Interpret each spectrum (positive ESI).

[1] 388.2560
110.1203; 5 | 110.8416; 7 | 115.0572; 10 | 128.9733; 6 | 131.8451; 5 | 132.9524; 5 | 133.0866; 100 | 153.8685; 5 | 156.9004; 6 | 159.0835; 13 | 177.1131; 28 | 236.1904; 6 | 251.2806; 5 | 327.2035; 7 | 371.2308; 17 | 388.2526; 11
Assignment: Likely Octaethylene glycol, OCCOCCOCCOCCOCCOCCOCCOCCO (C16H34O9, [M+NH4]+). A better scan would help confirm this. (p = 0.72). RT = 151 s.
Structure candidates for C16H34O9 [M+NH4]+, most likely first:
- Octaethylene glycol, OCCOCCOCCOCCOCCOCCOCCOCCO, p=0.72
- none of these, p=0.28
Peaks:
- 388.2526 precursor
- 371.2308 C16H35O9+ (loss of NH3)
- 327.2035 C14H31O8+ (*OCCOCCOCCOCCOCCOCCOCCO)
- 177.1131 C8H17O4+ (*CCOCCOCCOCCO)
- 133.0866 C6H13O3+ (*CCOCCOCCO)

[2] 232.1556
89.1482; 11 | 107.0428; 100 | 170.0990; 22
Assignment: Best ion formula, uncertain: C11H22NO4+. A better scan would help confirm this. Some main peaks are unassigned, so the spectrum may be mixed. RT = 182 s

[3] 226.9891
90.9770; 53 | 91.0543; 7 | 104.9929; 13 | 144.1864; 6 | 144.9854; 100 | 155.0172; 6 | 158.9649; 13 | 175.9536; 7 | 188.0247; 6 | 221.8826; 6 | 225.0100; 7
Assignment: Likely inorganic or metal-containing ion. (p = 0.80). RT = 166 s

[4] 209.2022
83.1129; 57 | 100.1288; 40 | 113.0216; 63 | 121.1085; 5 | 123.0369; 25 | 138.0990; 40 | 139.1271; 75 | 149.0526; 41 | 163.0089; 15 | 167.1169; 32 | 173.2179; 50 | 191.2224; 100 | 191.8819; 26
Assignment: Best ion formula, uncertain: C13H25N2+. A better scan would help confirm this. Some main peaks are unassigned, so the spectrum may be mixed. RT = 200 s

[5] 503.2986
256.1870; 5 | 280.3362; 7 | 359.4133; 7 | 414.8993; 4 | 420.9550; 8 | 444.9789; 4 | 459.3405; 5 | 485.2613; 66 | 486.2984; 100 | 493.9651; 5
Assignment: Best ion formula, uncertain: C24H43N2O9+. This ion alone may not settle the call. RT = 212 s

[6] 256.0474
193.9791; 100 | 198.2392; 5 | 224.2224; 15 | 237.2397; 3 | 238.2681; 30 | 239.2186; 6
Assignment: Ion formula C11H14NO2S2+; adduct and structure open. A better scan would help confirm this. Some main peaks are unassigned, so the spectrum may be mixed. RT = 202 s

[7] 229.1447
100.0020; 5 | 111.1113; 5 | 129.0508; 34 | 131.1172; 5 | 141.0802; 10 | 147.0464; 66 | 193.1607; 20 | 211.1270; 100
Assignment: Ion formula C12H21O4+; adduct and structure open. A better scan would help confirm this. Some main peaks are unassigned, so the spectrum may be mixed. RT = 218 s

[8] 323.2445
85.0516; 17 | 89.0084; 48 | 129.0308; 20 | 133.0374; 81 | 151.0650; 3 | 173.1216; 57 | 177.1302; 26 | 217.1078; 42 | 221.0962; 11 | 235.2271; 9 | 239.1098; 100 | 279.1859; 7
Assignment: Ion formula C16H35O6+; adduct and structure open. A better scan would help confirm this. Some main peaks are unassigned, so the spectrum may be mixed. RT = 220 s

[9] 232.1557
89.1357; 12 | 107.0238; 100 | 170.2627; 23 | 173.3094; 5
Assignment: Best ion formula, uncertain: C11H22NO4+. Some main peaks are unassigned, so the spectrum may be mixed. RT = 172 s

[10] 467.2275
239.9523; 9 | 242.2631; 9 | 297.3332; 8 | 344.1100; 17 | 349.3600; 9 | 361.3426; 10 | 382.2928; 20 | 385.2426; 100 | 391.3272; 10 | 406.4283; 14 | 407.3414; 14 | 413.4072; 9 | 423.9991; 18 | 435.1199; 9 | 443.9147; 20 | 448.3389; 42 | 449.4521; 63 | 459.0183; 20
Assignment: Best ion formula, uncertain: C22H36NaO9+. This ion alone may not settle the call. Some main peaks are unassigned, so the spectrum may be mixed. RT = 214 s

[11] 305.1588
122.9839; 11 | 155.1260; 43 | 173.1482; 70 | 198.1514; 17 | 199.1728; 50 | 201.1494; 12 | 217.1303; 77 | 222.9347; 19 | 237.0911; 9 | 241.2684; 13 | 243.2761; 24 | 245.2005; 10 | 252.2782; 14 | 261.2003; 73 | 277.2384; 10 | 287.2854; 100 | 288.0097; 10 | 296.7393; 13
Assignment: Best ion formula, uncertain: C12H26NaO7+. This ion alone may not settle the call. Some main peaks are unassigned, so the spectrum may be mixed. RT = 154 s

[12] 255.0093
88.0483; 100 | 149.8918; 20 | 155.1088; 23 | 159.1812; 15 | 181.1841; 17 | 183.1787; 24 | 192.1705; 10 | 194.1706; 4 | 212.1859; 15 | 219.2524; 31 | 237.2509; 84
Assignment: Best ion formula, uncertain: C10H11N2S3+. A better scan would help confirm this. Some main peaks are unassigned, so the spectrum may be mixed. RT = 209 s

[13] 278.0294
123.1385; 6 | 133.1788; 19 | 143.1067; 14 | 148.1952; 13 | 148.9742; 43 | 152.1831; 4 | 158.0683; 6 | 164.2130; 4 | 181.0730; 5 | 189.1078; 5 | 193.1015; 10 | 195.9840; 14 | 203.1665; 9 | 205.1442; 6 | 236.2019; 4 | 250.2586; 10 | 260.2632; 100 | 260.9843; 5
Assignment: Ion formula C11H13NNaO2S2+; adduct and structure open. This ion alone may not settle the call. Some main peaks are unassigned, so the spectrum may be mixed. RT = 207 s

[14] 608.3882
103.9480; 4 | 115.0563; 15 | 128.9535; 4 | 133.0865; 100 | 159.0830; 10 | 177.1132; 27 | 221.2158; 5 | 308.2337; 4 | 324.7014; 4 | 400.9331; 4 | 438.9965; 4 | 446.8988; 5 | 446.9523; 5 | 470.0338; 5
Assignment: Likely HO-PEG13-OH, OCCOCCOCCOCCOCCOCCOCCOCCOCCOCCOCCOCCOCCO (C26H54O14, [M+NH4]+). Class: Organooxygen compounds. A better scan would help confirm this. (p = 0.73). RT = 148 s.
Structure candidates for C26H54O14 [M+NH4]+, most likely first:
- HO-PEG13-OH, OCCOCCOCCOCCOCCOCCOCCOCCOCCOCCOCCOCCOCCO, p=0.73
- none of these, p=0.27
Peaks:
- 177.1132 C8H17O4+ (*CCOCCOCCOCCO)
- 133.0865 C6H13O3+ (*CCOCCOCCO)

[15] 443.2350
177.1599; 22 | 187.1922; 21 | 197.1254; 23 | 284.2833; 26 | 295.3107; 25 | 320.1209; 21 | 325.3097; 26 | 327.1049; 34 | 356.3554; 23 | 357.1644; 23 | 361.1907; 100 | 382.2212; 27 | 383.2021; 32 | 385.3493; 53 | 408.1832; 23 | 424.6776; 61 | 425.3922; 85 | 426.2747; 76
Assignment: Best ion formula, uncertain: C28H31N2O3+. RT = 212 s

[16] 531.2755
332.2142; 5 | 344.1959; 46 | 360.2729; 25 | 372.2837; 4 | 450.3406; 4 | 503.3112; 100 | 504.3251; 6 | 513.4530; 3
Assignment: Ion formula C30H31N10+; adduct and structure open. A better scan would help confirm this. Some main peaks are unassigned, so the spectrum may be mixed. RT = 199 s

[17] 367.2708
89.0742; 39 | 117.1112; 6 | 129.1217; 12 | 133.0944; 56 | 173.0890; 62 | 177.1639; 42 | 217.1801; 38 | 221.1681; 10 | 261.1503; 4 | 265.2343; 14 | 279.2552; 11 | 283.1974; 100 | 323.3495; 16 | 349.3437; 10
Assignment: Ion formula C18H39O7+; adduct and structure open. A better scan would help confirm this. Some main peaks are unassigned, so the spectrum may be mixed. RT = 216 s

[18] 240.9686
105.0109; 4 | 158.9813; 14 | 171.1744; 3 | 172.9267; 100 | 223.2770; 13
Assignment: Likely salt cluster ion: C4H5O6Na4+. A better scan would help confirm this. (p = 0.95). RT = 164 s

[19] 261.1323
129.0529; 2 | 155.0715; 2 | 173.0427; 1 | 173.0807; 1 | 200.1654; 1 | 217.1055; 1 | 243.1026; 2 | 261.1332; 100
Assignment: Ion formula C10H22NaO6+; adduct and structure open. Class: Organooxygen compounds. This ion alone may not settle the call. (p = 0.95). RT = 150 s.
Peaks:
- 261.1332 precursor
- 217.1055 C8H18NaO5+ (loss of C2H4O)
- 173.0807 C8H13O4+ (loss of C2H9NaO2)
- 173.0427 C5H10NaO5+ (loss of C5H12O)
- 155.0715 C8H11O3+
- 129.0529 C4H10NaO3+

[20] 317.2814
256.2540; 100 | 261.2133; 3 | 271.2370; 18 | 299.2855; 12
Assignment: Ion formula C17H37N2O3+; adduct and structure open. A better scan would help confirm this. Some main peaks are unassigned, so the spectrum may be mixed. RT = 193 s

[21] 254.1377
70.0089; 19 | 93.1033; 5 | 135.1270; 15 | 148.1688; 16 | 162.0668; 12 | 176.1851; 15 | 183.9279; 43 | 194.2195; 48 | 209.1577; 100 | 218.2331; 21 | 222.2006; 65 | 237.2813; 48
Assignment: Best ion formula, uncertain: C11H21NNaO4+. This ion alone may not settle the call. Some main peaks are unassigned, so the spectrum may be mixed. RT = 168 s

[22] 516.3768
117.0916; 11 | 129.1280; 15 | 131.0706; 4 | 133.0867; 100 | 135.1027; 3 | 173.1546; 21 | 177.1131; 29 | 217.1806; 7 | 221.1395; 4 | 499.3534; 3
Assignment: [M+NH4]+ of C24H50O10; best candidate, uncertain: CCCCCCOCCOCCOCCOCCOCCOCCOCCOCCOCCO. Class: Organooxygen compounds. (p = 0.62). RT = 208 s.
Structure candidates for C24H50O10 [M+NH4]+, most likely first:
- CCCCCCOCCOCCOCCOCCOCCOCCOCCOCCOCCO, p=0.62
- CCC(C)CCOCCOCCOCCOCCOCCOCCOCCOCCOCCO (in silico), p=0.03
- none of these, p=0.35
Peaks:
- 221.1395 C10H21O5+
- 217.1806 C12H25O3+
- 177.1131 C8H17O4+
- 173.1546 C10H21O2+
- 133.0867 C6H13O3+
- 131.0706 C6H11O3+
- 129.1280 C8H17O+
- 117.0916 C6H13O2+

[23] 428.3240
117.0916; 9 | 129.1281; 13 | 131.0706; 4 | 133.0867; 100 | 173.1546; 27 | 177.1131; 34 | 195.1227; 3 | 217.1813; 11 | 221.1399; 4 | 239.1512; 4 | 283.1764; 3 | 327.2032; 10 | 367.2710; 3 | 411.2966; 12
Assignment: [M+NH4]+ of C20H42O8; best candidate, uncertain: CCCCCCOCCOCCOCCOCCOCCOCCOCCO. Class: Organooxygen compounds. (p = 0.51). RT = 214 s.
Structure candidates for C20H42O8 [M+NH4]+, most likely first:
- CCCCCCOCCOCCOCCOCCOCCOCCOCCO, p=0.51
- CCC(C)CCOCCOCCOCCOCCOCCOCCOCCO, p=0.10
- CC(C)(C)CCOCCOCCOCCOCCOCCOCCOCCO, p=0.06
- CCCC(C)COCCOCCOCCOCCOCCOCCOCCO, p=0.03
- none of these, p=0.30
Peaks:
- 411.2966 C20H43O8+ (loss of NH3)
- 327.2032 C14H31O8+
- 217.1813 C12H25O3+
- 177.1131 C8H17O4+
- 173.1546 C10H21O2+
- 133.0867 C6H13O3+
- 131.0706 C6H11O3+
- 129.1281 C8H17O+
- 117.0916 C6H13O2+

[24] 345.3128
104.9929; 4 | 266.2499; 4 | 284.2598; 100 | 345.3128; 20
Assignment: Best ion formula, uncertain: C19H41N2O3+. (p = 0.54). RT = 217 s.
Structure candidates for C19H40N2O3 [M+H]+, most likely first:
- C[N+](C)([O-])CCCNC(=O)CCCCCCCCCCCCCO (in silico), p=0.13
- none of these, p=0.87
Peaks:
- 345.3128 precursor
- 284.2598 C17H34NO2+ (loss of C2H7NO)

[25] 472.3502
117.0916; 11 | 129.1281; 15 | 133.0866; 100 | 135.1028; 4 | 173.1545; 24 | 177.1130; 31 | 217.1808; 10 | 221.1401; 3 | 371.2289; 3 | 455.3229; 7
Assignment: [M+NH4]+ of C22H46O9; best candidate, uncertain: CCCCCCOCCOCCOCCOCCOCCOCCOCCOCCO. Class: Organooxygen compounds. (p = 0.65). RT = 210 s.
Structure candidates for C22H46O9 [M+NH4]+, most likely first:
- CCCCCCOCCOCCOCCOCCOCCOCCOCCOCCO, p=0.65
- CCC(C)CCOCCOCCOCCOCCOCCOCCOCCOCCO, p=0.08
- none of these, p=0.27
Peaks:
- 455.3229 C22H47O9+ (loss of NH3)
- 217.1808 C12H25O3+
- 177.1130 C8H17O4+
- 173.1545 C10H21O2+
- 133.0866 C6H13O3+
- 129.1281 C8H17O+
- 117.0916 C6H13O2+

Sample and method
Sample origin: Homo sapiens
Acquired on: LTQ Orbitrap Velos
Material: cells
Strain: HEK293T
Time: 48 h
Project: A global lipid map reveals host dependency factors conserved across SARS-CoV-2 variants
